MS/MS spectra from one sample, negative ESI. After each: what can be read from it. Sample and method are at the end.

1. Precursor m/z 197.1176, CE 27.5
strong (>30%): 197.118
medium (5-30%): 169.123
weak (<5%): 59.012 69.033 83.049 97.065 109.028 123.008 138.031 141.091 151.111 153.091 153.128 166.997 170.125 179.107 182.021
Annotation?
Losses from the precursor: CO to 169.123, CO2 to 153.128.

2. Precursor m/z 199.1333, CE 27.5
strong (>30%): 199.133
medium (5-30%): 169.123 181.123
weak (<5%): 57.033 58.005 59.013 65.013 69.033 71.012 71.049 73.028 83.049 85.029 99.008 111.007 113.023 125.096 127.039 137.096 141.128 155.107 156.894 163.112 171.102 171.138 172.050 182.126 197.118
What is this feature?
Losses from the precursor: H2O to 181.123, CH2O to 169.123.

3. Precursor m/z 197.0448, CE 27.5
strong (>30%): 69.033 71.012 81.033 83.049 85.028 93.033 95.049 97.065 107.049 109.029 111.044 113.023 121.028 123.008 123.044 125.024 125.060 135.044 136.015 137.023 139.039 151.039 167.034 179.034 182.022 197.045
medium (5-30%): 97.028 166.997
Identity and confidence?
Ion formula probably C9H9O5-. This spectrum alone may not be enough to confirm it.

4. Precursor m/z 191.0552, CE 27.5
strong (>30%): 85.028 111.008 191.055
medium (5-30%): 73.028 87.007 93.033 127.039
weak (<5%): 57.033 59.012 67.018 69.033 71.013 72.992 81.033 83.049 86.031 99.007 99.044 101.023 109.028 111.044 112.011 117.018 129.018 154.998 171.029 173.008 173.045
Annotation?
Losses from the precursor: CH2O2 + H2O to 127.039, C5H8O4 to 59.012.

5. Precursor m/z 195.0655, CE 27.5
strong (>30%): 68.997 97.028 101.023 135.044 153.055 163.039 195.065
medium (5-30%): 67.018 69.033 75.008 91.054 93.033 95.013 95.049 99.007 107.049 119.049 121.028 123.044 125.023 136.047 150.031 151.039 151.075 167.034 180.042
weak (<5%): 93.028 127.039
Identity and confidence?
Losses from the precursor: CH4O to 163.039, C2H2O to 153.055, CO2 to 151.075, C2H4O2 to 135.044. Low-mass fragments fit 150.031 C6H4N3O2-.

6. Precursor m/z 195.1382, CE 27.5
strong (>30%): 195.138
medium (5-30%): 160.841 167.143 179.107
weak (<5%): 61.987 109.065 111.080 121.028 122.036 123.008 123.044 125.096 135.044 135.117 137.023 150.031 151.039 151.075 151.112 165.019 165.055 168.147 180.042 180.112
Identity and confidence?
Losses from the precursor: CO to 167.143.

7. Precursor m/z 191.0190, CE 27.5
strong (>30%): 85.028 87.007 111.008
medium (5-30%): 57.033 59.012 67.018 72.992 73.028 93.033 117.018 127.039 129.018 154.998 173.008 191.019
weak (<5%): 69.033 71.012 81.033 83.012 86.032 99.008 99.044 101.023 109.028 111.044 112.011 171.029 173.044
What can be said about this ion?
Losses from the precursor: H2O to 173.008, C2H2O3 to 117.018.

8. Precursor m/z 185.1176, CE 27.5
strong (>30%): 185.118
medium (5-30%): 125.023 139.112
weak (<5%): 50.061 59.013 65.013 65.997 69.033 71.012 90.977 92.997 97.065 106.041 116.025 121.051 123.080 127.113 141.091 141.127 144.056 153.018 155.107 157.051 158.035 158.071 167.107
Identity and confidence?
Losses from the precursor: H2O to 167.107, CH2O to 155.107, CH2O2 to 139.112.

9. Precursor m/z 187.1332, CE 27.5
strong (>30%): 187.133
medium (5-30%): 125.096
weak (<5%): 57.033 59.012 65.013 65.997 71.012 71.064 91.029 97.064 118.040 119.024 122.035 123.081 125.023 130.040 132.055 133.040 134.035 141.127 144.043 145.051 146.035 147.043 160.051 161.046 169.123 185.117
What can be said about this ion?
Losses from the precursor: H2O to 169.123, CH2O2 to 141.127.

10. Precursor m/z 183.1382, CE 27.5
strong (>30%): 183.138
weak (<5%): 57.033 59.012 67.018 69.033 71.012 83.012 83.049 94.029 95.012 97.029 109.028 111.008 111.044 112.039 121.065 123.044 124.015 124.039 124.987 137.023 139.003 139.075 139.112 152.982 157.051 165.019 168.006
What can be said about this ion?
No annotation.

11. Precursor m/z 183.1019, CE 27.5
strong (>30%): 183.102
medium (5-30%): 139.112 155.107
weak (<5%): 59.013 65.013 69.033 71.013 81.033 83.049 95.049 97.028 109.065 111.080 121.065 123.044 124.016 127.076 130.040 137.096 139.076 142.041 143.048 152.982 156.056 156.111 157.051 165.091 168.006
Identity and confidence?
Losses from the precursor: H2O to 165.091, CO to 155.107, CO2 to 139.112.

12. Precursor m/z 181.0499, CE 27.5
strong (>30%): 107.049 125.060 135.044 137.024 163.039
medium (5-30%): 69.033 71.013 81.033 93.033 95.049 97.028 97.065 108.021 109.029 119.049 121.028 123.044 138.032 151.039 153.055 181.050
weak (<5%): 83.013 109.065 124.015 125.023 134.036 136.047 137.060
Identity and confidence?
Losses from the precursor: H2O to 163.039, CO to 153.055, CH2O2 to 135.044, C2H2O3 to 107.049. Low-mass fragments fit 108.021 C4H2N3O-.

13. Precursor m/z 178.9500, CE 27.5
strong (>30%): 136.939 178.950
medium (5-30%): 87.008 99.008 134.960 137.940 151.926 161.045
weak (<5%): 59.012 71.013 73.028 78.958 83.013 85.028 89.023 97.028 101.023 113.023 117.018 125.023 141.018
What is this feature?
Reads as inorganic or metal-containing ion.

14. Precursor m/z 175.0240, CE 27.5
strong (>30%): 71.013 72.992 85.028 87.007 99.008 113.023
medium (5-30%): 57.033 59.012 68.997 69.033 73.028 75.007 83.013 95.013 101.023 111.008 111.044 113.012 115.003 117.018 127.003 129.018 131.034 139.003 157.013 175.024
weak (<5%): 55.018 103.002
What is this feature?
Ion formula probably C6H7O6-.

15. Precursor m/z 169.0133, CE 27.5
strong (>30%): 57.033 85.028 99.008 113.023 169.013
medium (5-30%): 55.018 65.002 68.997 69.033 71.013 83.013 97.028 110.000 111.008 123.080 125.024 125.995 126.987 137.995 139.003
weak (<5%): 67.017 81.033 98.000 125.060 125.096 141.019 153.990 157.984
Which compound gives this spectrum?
Losses from the precursor: CH2O to 139.003, CO2 to 125.024, C3H2O3 to 83.013.

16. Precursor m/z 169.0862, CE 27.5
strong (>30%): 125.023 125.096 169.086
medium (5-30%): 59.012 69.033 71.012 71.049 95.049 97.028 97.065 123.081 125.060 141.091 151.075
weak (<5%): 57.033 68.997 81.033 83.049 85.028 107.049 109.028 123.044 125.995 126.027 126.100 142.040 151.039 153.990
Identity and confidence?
Losses from the precursor: H2O to 151.075, CO to 141.091, CO2 to 125.096, CH2O2 to 123.081.

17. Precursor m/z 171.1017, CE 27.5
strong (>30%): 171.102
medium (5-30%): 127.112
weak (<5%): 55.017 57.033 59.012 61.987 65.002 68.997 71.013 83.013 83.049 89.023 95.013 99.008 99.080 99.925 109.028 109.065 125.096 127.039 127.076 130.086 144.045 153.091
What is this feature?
Losses from the precursor: H2O to 153.091, CO2 to 127.112, CH2O2 to 125.096.

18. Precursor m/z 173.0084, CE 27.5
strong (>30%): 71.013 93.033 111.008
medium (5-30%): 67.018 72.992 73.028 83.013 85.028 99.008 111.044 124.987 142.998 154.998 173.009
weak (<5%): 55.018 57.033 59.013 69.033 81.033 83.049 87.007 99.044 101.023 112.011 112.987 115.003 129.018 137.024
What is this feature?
The ion is C6H5O6-.

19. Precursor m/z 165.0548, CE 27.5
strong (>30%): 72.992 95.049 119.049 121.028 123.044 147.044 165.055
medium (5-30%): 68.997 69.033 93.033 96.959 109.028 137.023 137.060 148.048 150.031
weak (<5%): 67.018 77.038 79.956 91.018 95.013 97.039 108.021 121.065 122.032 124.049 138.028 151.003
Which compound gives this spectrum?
Losses from the precursor: H2O to 147.044, C2H4 to 137.023, C2H2O to 123.044, CH2O2 to 119.049. Low-mass fragments fit 150.031 C6H4N3O2-. Candidate ion formulas, none certain: C4H10ClN4O- (score 0.19, explains 66%).

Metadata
Species named by the depositors: Lonicera japonica
Acquired on: Q Exactive
Study: Reference metabolome of Lonicera japonica, several tissues, redundant spectra removed
